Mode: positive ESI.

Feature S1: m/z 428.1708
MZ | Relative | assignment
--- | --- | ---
200.105 | 100 | C13H14NO+
218.117 | 39 | C13H16NO2+
158.060 | 38 | C10H8NO+
193.049 | 17 | C10H9O4+
201.110 | 10 | 
219.118 | 9 | 
176.070 | 9 | C10H10NO2+
165.051 | 8 | 
253.199 | 8 | 
167.068 | 8 | 
167.031 | 7 | 
381.206 | 7 | 
123.079 | 7 | C8H11O+
183.098 | 6 | 
182.095 | 6 | C13H12N+
99.081 | 5 | C6H11O+
100.112 | 5 | C6H14N+
179.104 | 5 | 
267.118 | 4 | 
135.117 | 4 | C10H15+
185.010 | 4 | 
237.110 | 4 | C13H17O4+
Annotation: C23H26NO7+; most likely C23H25NO7 as [M+H]+. No structure assigned. tR 4.4 min.
Possible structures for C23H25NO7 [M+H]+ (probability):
- CC1CCCC(Nc2ccccc2C(=O)O)CC(=O)c2c(O)cc(O)cc2CC(=O)O1 (in silico) (0.18)
- something else (0.82)

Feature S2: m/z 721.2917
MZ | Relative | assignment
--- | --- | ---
291.072 | 100 | 
309.081 | 90 | C11H17O10+
333.082 | 89 | 
109.028 | 88 | C6H5O2+
377.071 | 83 | C14H17O12+
127.039 | 80 | C6H7O3+
273.060 | 76 | C11H13O8+
381.095 | 70 | C21H17O7+
363.084 | 63 | C21H15O6+
125.095 | 49 | C8H13O+
205.070 | 43 | C8H13O6+
169.048 | 41 | C8H9O4+
359.060 | 40 | C14H15O11+
187.060 | 32 | 
419.082 | 29 | 
213.038 | 28 | C9H9O6+
351.090 | 25 | C13H19O11+
315.072 | 25 | 
229.070 | 21 | C10H13O6+
378.076 | 21 | 
231.051 | 20 | 
145.048 | 20 | C6H9O4+
Annotation: Ion formula probably C32H49O18+. tR 4.6 min.

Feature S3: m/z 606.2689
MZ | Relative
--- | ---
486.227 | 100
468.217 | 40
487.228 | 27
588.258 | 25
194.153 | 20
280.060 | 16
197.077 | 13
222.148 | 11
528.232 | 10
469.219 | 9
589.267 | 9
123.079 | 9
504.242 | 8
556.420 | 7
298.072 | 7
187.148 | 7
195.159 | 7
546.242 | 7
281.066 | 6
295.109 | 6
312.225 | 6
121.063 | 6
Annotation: Mass differences fit H2O to 588.258. Formula: undetermined. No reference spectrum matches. tR 4.8 min.

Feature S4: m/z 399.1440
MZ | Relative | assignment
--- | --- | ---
381.134 | 100 | 
353.138 | 97 | C21H21O5+
339.123 | 75 | C20H19O5+
311.128 | 64 | C19H19O4+
297.075 | 23 | C17H13O5+
354.143 | 23 | 
341.103 | 23 | 
382.136 | 21 | 
323.091 | 16 | C19H15O5+
340.126 | 15 | 
313.108 | 13 | 
297.112 | 11 | C18H17O4+
283.060 | 11 | 
312.129 | 10 | 
325.071 | 7 | C18H13O6+
255.066 | 6 | 
324.096 | 6 | 
326.075 | 5 | 
363.122 | 5 | C22H19O5+
335.127 | 5 | C21H19O4+
298.079 | 5 | 
269.083 | 5 | 
Annotation: C22H23O7+; most likely C22H22O7 as [M+H]+. No structure assigned. tR 5.0 min.
Possible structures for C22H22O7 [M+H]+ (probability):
- CC(=O)CC1(O)C(=O)c2c(O)cc(C)c3c4c(c(O)c(c23)C1=O)C(C)(C)C(C)O4 (0.30)
- something else (0.70)

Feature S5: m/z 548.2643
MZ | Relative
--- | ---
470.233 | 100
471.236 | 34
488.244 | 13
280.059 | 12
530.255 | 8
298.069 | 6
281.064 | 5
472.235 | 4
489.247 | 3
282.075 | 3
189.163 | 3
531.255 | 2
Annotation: Tentative formulas, best first: C24H42N3O9S+ 0.11. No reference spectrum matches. tR 5.0 min.

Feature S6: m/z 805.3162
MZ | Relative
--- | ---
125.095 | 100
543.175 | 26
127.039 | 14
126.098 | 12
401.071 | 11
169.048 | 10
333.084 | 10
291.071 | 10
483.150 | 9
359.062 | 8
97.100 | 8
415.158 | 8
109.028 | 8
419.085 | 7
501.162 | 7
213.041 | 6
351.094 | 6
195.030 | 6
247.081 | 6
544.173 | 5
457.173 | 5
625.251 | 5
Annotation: Low-mass fragments fit 127.039 C6H7O3+, 109.028 C6H5O2+. Formula: undetermined. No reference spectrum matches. tR 5.2 min.

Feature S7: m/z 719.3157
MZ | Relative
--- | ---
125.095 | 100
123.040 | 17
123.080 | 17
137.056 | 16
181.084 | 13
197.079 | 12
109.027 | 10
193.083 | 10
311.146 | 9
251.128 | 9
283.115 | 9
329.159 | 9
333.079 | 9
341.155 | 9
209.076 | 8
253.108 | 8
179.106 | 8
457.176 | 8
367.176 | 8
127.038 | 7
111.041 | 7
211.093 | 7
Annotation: Low-mass fragments fit 127.038 C6H7O3+, 123.080 C8H11O+. Formula: undetermined. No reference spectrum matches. tR 5.2 min.

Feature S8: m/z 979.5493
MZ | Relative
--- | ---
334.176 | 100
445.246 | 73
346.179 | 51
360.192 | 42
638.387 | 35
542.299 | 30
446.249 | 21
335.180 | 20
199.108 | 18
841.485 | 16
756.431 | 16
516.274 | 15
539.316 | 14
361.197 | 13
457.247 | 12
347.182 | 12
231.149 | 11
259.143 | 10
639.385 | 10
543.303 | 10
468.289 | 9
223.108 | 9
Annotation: Formula: undetermined. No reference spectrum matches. tR 5.3 min.

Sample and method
Sample origin: Lophiostoma corticola
Acquired on: impact HD
Preparation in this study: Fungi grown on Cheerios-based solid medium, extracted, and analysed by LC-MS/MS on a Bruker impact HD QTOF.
Material: fungal culture extract
Medium: Cheerios-based medium
Study: Metabolomic fungi samples grown on a Cheerios-based medium UPDATED
Accession: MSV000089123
